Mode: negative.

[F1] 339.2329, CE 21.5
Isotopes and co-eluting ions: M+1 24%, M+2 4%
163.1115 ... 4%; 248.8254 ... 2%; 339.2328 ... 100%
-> Likely 2,2`-Methylenebis(6-tert-butyl-p-cresol), Cc1cc(Cc2cc(C)cc(C(C)(C)C)c2O)c(O)c(C(C)(C)C)c1 (C23H32O2, [M-H]-). Observed at 1096 s.

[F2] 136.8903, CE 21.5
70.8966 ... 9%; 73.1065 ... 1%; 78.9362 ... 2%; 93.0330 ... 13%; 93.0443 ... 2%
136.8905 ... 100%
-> Reads as inorganic or metal-containing ion. This scan alone may not settle the call. Observed at 1096 s.

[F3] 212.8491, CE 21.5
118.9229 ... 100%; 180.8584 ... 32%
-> Reads as inorganic or metal-containing ion. The spectrum may be mixed. Observed at 1098 s.

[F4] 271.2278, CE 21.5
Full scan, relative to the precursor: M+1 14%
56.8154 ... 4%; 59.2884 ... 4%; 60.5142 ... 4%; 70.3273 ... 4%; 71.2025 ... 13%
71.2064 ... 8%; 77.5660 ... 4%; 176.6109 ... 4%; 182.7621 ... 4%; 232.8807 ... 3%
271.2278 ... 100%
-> Tentative composition C16H31O3-. This scan alone may not settle the call. Observed at 1098 s.

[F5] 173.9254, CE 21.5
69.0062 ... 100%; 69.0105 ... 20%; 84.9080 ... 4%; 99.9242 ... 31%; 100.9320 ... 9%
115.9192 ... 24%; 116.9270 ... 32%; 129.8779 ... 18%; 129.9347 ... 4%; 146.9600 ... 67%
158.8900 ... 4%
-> Reads as inorganic or metal-containing ion. Observed at 1100 s.

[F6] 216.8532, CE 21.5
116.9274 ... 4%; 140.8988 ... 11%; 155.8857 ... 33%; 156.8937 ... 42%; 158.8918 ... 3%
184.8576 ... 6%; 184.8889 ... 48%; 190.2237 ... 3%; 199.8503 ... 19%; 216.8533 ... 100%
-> Reads as inorganic or metal-containing ion. The spectrum may be mixed. Observed at 1100 s.

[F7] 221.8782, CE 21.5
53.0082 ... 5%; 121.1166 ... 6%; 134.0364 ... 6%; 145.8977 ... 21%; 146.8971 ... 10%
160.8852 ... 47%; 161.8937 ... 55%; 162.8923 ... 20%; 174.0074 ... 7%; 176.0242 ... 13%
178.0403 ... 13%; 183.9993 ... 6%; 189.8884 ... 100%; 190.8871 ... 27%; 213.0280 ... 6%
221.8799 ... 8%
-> Reads as inorganic or metal-containing ion. Observed at 1101 s.

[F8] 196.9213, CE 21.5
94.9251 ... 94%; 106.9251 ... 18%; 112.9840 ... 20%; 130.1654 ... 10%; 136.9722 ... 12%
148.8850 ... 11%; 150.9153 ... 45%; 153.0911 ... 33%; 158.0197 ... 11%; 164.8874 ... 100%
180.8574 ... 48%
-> Reads as inorganic or metal-containing ion. The spectrum may be mixed. Observed at 1102 s.

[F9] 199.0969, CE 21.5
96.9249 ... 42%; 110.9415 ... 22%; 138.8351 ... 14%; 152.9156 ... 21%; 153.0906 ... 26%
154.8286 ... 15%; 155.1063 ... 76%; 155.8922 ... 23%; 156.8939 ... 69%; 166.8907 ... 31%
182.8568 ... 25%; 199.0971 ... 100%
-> Neutral losses: CO2 to 155.1063, CH2O2 to 153.0906. No formula scored well. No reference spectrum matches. The spectrum may be mixed. Observed at 1102 s.

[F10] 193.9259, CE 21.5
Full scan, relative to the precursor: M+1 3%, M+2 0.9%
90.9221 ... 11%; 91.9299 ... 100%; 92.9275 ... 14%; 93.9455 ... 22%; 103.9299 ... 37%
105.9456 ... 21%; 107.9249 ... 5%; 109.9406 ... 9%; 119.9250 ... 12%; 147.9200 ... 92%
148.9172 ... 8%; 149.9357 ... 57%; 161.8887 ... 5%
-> Reads as inorganic or metal-containing ion. Observed at 1102 s.

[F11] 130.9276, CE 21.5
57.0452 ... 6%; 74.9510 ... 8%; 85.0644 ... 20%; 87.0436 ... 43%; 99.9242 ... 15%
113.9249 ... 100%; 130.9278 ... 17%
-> Reads as inorganic or metal-containing ion. The spectrum may be mixed. Observed at 1103 s.

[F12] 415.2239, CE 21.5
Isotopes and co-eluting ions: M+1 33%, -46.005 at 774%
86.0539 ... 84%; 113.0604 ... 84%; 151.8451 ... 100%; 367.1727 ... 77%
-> Tentative composition C23H31N2O5-. Much of the strong signal is not assigned to this ion. Observed at 1103 s.

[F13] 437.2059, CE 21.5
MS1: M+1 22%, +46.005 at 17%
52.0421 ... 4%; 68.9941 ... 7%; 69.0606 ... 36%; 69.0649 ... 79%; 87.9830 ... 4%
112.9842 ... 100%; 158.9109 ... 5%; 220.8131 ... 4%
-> Tentative composition C23H30N2NaO5-. Another ion of the same compound would help confirm this. Much of the strong signal is not assigned to this ion. Observed at 1103 s.

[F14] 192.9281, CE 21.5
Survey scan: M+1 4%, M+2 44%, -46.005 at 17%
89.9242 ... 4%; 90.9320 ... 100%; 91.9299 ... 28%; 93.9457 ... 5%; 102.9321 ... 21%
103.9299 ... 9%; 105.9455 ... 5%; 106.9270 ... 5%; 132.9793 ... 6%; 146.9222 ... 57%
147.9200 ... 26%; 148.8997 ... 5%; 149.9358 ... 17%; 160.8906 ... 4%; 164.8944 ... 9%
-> Reads as inorganic or metal-containing ion. Observed at 1104 s.

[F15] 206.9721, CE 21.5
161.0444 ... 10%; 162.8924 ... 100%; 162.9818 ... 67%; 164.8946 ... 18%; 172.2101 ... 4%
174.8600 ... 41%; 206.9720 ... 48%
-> Reads as inorganic or metal-containing ion. The spectrum may be mixed. Observed at 1104 s.

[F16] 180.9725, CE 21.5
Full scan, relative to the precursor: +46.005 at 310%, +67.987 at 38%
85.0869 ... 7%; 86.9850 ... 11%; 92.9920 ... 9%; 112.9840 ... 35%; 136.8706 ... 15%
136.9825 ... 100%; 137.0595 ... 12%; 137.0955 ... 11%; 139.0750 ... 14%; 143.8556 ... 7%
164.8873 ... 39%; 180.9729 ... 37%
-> Reads as inorganic or metal-containing ion. Observed at 1105 s.

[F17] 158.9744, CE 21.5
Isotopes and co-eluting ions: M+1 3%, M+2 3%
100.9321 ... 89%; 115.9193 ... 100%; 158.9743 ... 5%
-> Reads as inorganic or metal-containing ion. Observed at 1105 s.

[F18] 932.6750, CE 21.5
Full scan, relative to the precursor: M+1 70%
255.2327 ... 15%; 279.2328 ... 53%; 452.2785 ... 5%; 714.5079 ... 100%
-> Tentative composition C54H95NO9P-. Observed at 1105 s.
Peaks: 255.2327: C16H31O2-; 279.2328: C18H31O2-; 452.2785: C21H43NO7P-; 714.5079: C39H73NO8P-

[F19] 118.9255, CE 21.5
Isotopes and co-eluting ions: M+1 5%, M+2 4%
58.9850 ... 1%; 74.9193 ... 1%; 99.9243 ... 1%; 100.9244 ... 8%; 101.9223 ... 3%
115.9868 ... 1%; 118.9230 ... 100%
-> Reads as inorganic or metal-containing ion. Observed at 1106 s.

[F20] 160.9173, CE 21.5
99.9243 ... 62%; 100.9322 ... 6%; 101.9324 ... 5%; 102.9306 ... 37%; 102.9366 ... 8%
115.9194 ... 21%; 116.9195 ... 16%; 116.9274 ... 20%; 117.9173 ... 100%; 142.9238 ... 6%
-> Reads as inorganic or metal-containing ion. The spectrum may be mixed. Observed at 1106 s.

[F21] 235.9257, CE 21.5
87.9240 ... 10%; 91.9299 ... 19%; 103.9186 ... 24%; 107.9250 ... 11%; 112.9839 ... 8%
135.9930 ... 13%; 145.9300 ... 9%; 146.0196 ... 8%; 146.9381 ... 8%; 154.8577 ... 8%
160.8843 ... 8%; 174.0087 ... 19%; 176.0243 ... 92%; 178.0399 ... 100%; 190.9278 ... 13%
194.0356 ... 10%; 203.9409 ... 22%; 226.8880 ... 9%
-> Reads as inorganic or metal-containing ion. The spectrum may be mixed. Observed at 1106 s.

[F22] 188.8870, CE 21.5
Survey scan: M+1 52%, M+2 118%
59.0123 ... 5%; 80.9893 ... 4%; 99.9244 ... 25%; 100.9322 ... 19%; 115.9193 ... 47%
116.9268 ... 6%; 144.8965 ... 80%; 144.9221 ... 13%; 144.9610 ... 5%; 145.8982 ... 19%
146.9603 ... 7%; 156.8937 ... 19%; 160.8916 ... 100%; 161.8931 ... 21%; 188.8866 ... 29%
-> Reads as inorganic or metal-containing ion. Observed at 1106 s.

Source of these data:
Species: Solanum lycopersicum
Acquired on: Thermo Q Exactive Plus Orbitrap
Run details: material: roots; extract: isopropanol/chloroform/methanol lipid extraction; strain: Moneymaker; method: C30 reversed phase, negative mode; treatment: hypoxia (48 h waterlogging); chromatography: Reversed phase; Thermo Accucore C30 (150 x 2.1mm,2.6um)
Study: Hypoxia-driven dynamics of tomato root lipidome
